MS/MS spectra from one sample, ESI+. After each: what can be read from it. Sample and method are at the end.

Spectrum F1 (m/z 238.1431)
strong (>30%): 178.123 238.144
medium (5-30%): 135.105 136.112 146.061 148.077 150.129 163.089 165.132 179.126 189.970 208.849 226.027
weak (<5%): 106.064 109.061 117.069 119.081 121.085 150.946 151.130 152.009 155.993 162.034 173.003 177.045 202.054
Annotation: Composition C13H20NO3+; not identified further. A better scan would help confirm this. Retention 202 s.

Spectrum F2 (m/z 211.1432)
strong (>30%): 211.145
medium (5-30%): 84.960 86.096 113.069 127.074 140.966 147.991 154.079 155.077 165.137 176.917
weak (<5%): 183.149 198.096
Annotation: Precursor loses CH2O2 to 165.137. Small ions: 86.096 C5H12N+. Often a marker: 86.096 (leucine or isoleucine immonium); isomers are possible. No formula scored well. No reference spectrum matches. Retention 202 s.

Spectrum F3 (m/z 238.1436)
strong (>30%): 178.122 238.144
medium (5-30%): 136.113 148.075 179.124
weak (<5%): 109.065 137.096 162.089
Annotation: C13H20NO3+; most likely C13H19NO3 as [M+H]+. No structure assigned. Confidence 0.85. Retention 203 s.
Peaks: 148.075 = C9H10NO+ loss of C4H10O2; 178.122 = C11H16NO+ loss of C2H4O2; 238.144 = precursor

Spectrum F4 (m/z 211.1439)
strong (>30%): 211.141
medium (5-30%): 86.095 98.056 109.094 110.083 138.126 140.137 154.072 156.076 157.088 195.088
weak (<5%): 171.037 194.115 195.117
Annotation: Tentatively Cyclo(proline-leucine), CC(C)CC1NC(=O)C2CCCN2C1=O or a related isomer (C11H18N2O2, [M+H]+). Likely class: Carboxylic acids and derivatives. Confidence 0.53. Retention 203 s.
Candidates for C11H18N2O2 [M+H]+, with the chance of each: Cyclo(proline-leucine), CC(C)CC1NC(=O)C2CCCN2C1=O, p=26%; CCCCC1NC(=O)C2CCCN2C1=O, p=8%; something else, p=66%
Peaks: 86.095 = C5H12N+; 138.126 = C9H16N+ loss of C2H3NO2; 154.072 = C7H10N2O2+•; 157.088 = C11H11N+•; 194.115 = C11H16NO2+ loss of NH3; 211.141 = precursor

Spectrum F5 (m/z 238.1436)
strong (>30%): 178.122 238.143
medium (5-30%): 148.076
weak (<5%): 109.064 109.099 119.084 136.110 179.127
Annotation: C13H20NO3+; most likely C13H19NO3 as [M+H]+. No structure assigned. Confidence 0.86. Retention 203 s.
Peaks: 109.064 = C7H9O+; 136.110 = C9H14N+; 178.122 = C11H16NO+ loss of C2H4O2; 238.143 = precursor

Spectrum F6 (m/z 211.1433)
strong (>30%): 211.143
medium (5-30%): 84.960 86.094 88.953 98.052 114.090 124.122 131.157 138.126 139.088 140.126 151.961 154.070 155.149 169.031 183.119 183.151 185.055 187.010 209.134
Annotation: Best ion formula, uncertain: C11H19N2O2+. Retention 204 s.

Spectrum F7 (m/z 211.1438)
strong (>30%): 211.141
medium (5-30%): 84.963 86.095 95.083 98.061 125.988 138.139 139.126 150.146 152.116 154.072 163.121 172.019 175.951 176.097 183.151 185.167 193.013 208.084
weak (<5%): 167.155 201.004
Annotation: Best ion formula, uncertain: C11H19N2O2+. Retention 205 s.

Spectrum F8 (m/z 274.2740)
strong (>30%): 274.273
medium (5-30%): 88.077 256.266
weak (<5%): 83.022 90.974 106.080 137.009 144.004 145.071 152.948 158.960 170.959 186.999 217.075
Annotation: Best ion formula, uncertain: C16H36NO2+. Retention 205 s.

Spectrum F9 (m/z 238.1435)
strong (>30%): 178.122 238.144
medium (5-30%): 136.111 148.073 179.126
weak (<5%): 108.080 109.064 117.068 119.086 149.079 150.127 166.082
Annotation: C13H20NO3+; most likely C13H19NO3 as [M+H]+. No structure assigned. Confidence 0.88. Retention 206 s.
Peaks: 119.086 = C9H11+; 136.111 = C9H14N+; 178.122 = C11H16NO+ loss of C2H4O2; 238.144 = precursor

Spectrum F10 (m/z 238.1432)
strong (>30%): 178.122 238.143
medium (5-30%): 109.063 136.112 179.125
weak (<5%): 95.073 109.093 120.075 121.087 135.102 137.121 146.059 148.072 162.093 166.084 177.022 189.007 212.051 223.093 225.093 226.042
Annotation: C13H20NO3+; most likely C13H19NO3 as [M+H]+. No structure assigned. A better scan would help confirm this. Confidence 0.83. Retention 207 s.
Peaks: 109.063 = C7H9O+; 136.112 = C9H14N+; 178.122 = C11H16NO+ loss of C2H4O2; 238.143 = precursor

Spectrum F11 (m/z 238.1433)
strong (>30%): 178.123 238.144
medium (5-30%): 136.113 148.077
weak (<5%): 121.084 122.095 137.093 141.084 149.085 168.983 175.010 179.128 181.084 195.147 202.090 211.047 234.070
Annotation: C13H20NO3+; most likely C13H19NO3 as [M+H]+. No structure assigned. A better scan would help confirm this. Confidence 0.83. Retention 207 s.
Peaks: 178.123 = C11H16NO+ loss of C2H4O2; 238.144 = precursor

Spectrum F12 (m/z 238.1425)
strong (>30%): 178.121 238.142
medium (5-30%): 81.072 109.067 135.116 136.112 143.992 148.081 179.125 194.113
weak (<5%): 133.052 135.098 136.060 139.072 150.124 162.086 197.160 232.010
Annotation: C13H20NO3+; most likely C13H19NO3 as [M+H]+. No structure assigned. A better scan would help confirm this. Confidence 0.83. Retention 208 s.
Peaks: 135.116 = C10H15+; 136.112 = C9H14N+; 178.121 = C11H16NO+ loss of C2H4O2; 238.142 = precursor

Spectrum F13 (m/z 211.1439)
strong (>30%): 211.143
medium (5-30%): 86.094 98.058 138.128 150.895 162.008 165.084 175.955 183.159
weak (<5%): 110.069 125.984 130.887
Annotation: Best ion formula, uncertain: C11H19N2O2+. Retention 210 s.

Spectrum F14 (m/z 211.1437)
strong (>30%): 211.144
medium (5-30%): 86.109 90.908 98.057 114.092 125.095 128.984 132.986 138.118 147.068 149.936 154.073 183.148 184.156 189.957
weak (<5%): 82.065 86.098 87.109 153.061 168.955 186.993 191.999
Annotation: Best ion formula, uncertain: C11H19N2O2+. Retention 210 s.

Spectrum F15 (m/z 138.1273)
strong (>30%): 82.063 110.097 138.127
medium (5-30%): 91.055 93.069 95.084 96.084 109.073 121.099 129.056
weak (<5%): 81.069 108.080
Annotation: C9H16N+; most likely C9H15N as [M+H]+. No structure assigned. A better scan would help confirm this. Confidence 0.85. Retention 211 s.
Peaks: 81.069 = C6H9+ loss of C3H7N; 93.069 = C7H9+ loss of C2H7N; 95.084 = C7H11+ loss of C2H5N; 108.080 = C7H10N+ loss of C2H6; 110.097 = C7H12N+ loss of C2H4; 121.099 = C9H13+ loss of NH3; 138.127 = precursor

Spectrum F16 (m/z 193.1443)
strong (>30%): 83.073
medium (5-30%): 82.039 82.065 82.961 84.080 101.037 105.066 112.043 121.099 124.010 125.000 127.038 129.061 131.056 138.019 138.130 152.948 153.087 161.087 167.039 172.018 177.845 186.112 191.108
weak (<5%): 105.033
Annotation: C10H17N4+; most likely C10H16N4 as [M+H]+. No structure assigned. A better scan would help confirm this. Confidence 0.71. Retention 213 s.
Peaks: 82.039 = C3H4N3+; 82.065 = C5H8N+; 84.080 = C5H10N+; 101.037 = C8H5+ loss of C2H12N4

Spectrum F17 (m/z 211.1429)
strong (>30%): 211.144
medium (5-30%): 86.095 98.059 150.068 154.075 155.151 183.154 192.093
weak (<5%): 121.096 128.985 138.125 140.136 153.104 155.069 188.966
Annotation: Composition C11H19N2O2+; not identified further. A better scan would help confirm this. Retention 216 s.

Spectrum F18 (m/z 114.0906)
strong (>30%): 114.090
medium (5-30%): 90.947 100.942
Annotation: Likely inorganic or metal-containing ion. Confidence 0.80. Retention 216 s.

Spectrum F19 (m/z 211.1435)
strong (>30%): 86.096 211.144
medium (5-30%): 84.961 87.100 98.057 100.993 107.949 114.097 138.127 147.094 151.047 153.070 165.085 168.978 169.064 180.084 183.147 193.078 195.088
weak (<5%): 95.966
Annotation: C11H19N2O2+; most likely C11H18N2O2 as [M+H]+. No structure assigned. Retention 217 s.

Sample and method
Source given for the study: Homo sapiens
Mass spectrometer: maXis
Study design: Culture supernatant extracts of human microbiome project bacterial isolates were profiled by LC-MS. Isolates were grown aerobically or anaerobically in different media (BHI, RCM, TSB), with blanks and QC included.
Medium: reinforced clostridial medium
Material: culture supernatant
Setting: aerobic
Method: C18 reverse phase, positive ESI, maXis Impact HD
Strain: Streptococcus sp. OBRC6
Extract: SPE, 100% methanol elution
Data set: HMP cultures full set
Accession: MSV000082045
